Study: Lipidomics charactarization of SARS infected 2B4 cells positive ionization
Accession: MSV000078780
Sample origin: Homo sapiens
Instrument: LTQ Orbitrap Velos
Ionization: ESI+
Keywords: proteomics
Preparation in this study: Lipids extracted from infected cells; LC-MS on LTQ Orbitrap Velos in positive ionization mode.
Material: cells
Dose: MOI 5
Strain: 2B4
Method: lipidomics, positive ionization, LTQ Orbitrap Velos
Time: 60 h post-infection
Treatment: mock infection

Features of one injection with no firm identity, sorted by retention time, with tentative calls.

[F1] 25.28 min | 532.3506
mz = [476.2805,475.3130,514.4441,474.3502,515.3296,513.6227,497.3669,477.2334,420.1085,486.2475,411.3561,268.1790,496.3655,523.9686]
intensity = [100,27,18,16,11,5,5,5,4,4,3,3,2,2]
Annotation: Best ion formula, uncertain: C31H51NO4P+. Another ion of the same compound would help confirm this. Some main peaks are unassigned, so the spectrum may be mixed.

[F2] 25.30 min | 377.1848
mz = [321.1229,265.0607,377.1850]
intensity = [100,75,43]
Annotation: Best ion formula, uncertain: C21H30O4P+. Confidence 0.65.
Ranked candidates for C21H29O4P [M+H]+: bis(4-tert-butylphenyl) methyl phosphate, COP(=O)(Oc1ccc(C(C)(C)C)cc1)Oc1ccc(C(C)(C)C)cc1: 0.21; bis(2-tert-butylphenyl) methyl phosphate, COP(=O)(Oc1ccccc1C(C)(C)C)Oc1ccccc1C(C)(C)C: 0.04; other: 0.75

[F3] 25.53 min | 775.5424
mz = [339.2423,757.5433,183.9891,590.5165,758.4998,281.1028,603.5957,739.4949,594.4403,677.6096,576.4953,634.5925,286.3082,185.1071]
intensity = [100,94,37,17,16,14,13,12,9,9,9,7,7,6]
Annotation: Best ion formula, uncertain: C42H80O10P+. This scan alone may not settle the call.

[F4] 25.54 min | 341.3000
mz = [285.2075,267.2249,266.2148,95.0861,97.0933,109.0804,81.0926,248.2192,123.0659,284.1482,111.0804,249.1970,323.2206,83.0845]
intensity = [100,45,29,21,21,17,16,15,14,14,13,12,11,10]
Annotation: By mass alone: 123.0659 C5H7N4+, 83.0845 C6H11+.

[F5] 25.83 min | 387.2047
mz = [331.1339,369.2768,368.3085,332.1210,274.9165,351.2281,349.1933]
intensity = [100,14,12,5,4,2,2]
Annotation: Best ion formula, uncertain: C24H32ClO2+. This scan alone may not settle the call. Some main peaks are unassigned, so the spectrum may be mixed.

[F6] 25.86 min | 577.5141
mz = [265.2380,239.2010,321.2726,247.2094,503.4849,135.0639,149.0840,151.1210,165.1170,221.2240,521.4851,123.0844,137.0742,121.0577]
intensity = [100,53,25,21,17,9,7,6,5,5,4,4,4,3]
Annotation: Best ion formula, uncertain: C37H69O4+. This scan alone may not settle the call.

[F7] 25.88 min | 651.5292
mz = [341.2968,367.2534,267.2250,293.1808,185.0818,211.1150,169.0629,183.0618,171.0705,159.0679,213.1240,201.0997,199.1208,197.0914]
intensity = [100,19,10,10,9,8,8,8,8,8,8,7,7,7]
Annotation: Best ion formula, uncertain: C43H71O4+. This scan alone may not settle the call. Some main peaks are unassigned, so the spectrum may be mixed.

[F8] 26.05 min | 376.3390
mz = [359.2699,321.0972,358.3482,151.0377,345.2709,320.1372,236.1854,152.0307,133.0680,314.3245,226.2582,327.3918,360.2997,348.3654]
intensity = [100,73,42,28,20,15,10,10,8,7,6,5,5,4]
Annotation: Best ion formula, uncertain: C21H46NO4+. This scan alone may not settle the call. Some main peaks are unassigned, so the spectrum may be mixed.

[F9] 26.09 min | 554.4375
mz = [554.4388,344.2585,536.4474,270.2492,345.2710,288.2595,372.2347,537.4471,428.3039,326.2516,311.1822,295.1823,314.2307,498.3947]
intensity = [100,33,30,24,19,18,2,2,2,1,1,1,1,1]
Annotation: Best ion formula, uncertain: C32H60NO6+. This scan alone may not settle the call.

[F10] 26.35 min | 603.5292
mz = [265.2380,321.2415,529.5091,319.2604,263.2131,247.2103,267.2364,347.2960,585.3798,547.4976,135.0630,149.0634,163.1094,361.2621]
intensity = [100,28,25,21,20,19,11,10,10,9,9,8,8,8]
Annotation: Ion formula C39H71O4+; adduct and structure open. This scan alone may not settle the call.

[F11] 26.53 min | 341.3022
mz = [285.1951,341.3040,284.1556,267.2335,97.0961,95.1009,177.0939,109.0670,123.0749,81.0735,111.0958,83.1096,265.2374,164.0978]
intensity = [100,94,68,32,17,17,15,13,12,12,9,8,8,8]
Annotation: Best ion formula, uncertain: C21H41O3+. This scan alone may not settle the call. Some main peaks are unassigned, so the spectrum may be mixed.

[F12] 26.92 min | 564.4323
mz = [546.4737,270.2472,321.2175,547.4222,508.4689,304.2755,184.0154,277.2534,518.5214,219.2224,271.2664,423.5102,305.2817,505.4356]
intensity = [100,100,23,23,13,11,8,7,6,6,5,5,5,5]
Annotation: Best ion formula, uncertain: C30H63NO6P+. This scan alone may not settle the call.

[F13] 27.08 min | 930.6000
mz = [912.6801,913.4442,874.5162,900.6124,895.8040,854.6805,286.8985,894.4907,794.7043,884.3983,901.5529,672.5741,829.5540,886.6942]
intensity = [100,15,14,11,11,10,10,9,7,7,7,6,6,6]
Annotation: Fragment formulas: 829.5540 C45H82O11P+, 672.5741 C39H78NO7+. Best ion formula, uncertain: C49H89NO13P+. Some main peaks are unassigned, so the spectrum may be mixed.

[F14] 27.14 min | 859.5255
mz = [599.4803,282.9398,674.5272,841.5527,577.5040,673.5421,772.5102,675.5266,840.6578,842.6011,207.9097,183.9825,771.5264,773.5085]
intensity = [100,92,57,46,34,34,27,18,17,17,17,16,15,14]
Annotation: Best ion formula, uncertain: C43H81NaO13P+. This scan alone may not settle the call.

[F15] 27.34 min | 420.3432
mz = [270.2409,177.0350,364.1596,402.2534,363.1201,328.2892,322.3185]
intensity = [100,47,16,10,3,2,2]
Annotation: Best ion formula, uncertain: C26H46NO3+. This scan alone may not settle the call. Confidence 0.69.
